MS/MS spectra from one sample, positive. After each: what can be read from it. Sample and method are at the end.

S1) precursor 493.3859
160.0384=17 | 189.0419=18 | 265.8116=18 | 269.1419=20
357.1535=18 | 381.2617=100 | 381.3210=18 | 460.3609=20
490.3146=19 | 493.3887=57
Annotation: Best ion formula, uncertain: C28H54NaO5+. This scan alone may not settle the call. Much of the strong signal is not assigned to this ion. Retention time: 683 s.

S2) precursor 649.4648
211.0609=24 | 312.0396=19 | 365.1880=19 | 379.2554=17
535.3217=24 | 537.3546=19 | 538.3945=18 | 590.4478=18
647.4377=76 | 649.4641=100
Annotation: Unassigned. Retention time: 669 s.

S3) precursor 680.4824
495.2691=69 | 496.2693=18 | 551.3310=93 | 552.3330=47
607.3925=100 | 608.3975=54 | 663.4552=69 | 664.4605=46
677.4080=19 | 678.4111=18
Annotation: Likely Tris(2,4-di-tert-butylphenyl)phosphate, CC(C)(C)c1ccc(OP(=O)(Oc2ccc(C(C)(C)C)cc2C(C)(C)C)Oc2ccc(C(C)(C)C)cc2C(C)(C)C)c(C(C)(C)C)c1 or a close isomer (C42H63O4P, [M+NH4]+). Confidence 0.81. Retention time: 779 s.
Chance of each structure for C42H63O4P [M+NH4]+: Tris(2,4-di-tert-butylphenyl)phosphate, CC(C)(C)c1ccc(OP(=O)(Oc2ccc(C(C)(C)C)cc2C(C)(C)C)Oc2ccc(C(C)(C)C)cc2C(C)(C)C)c(C(C)(C)C)c1, p=0.42; not listed, p=0.58
Fragment ions: 551.3310: C34H48O4P+; 607.3925: C38H56O4P+; 663.4552: C42H64O4P+

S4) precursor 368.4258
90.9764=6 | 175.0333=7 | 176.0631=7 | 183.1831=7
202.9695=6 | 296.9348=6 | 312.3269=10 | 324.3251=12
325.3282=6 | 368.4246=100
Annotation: Best ion formula, uncertain: C25H54N+. This scan alone may not settle the call. Retention time: 666 s.

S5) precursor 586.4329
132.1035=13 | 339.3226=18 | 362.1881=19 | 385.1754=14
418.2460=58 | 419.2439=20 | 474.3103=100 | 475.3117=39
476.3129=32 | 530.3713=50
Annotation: Best ion formula, uncertain: C38H56N3O2+. This scan alone may not settle the call. Much of the strong signal is not assigned to this ion. Retention time: 708 s.

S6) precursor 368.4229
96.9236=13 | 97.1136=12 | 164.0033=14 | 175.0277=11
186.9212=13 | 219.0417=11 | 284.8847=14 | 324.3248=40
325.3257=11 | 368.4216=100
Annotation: Best ion formula, uncertain: C25H54N+. This scan alone may not settle the call. Much of the strong signal is not assigned to this ion. Retention time: 796 s.

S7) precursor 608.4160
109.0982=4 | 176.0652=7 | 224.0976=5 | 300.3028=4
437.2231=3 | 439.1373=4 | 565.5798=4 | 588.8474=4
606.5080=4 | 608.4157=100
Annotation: Best ion formula, uncertain: C38H55N3NaO2+. This ion alone may not settle the call. Retention time: 707 s.

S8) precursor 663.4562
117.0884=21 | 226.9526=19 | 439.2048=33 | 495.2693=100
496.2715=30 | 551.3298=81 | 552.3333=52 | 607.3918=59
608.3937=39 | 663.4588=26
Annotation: The ion is C42H64O4P+. Retention time: 779 s.

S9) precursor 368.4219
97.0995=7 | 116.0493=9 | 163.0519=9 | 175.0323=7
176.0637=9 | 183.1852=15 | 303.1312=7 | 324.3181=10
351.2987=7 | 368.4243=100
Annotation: Best ion formula, uncertain: C25H54N+. This scan alone may not settle the call. Retention time: 698 s.

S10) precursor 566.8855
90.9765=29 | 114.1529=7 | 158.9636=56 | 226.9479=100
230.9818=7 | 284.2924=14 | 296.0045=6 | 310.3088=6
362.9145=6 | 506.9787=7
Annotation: Reads as inorganic or metal-containing ion. Confidence 0.80. Retention time: 792 s.

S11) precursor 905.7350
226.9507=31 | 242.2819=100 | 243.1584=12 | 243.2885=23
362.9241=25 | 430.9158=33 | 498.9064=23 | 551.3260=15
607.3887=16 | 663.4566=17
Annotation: Best ion formula, uncertain: C58H98NO6+. What was isolated is the M+1 isotope of that ion. Retention time: 791 s.

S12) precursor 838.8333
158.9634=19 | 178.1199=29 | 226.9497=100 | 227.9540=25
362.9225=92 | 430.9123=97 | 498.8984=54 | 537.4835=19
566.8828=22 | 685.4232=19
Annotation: Likely salt cluster ion: C12H12O24Na13+. This scan alone may not settle the call. Confidence 0.68. Retention time: 792 s.

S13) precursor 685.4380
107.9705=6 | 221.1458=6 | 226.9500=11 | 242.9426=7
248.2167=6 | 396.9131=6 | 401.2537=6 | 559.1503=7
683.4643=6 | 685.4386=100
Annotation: Best ion formula, uncertain: C42H63NaO4P+. This ion alone may not settle the call. Retention time: 775 s.

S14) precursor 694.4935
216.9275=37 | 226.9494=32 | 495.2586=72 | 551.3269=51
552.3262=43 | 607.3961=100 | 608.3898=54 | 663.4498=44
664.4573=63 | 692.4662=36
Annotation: Precursor loses CH5N to 663.4498. Retention time: 786 s.

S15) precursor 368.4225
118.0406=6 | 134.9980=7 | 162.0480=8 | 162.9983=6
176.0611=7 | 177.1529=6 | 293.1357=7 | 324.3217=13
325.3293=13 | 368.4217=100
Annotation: Best ion formula, uncertain: C25H54N+. This scan alone may not settle the call. Retention time: 764 s.

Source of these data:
Organism or sample type: Pseudomonas aeruginosa
Mass spectrometer: maXis
Preparation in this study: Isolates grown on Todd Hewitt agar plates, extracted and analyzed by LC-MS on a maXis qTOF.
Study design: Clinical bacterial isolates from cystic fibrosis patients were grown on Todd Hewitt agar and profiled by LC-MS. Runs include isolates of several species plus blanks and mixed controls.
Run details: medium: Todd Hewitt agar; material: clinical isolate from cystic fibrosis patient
Project: CF Strains Todd Hewitt Agar
Tags: Cystic fibrosis, bacterial isolates
Accession: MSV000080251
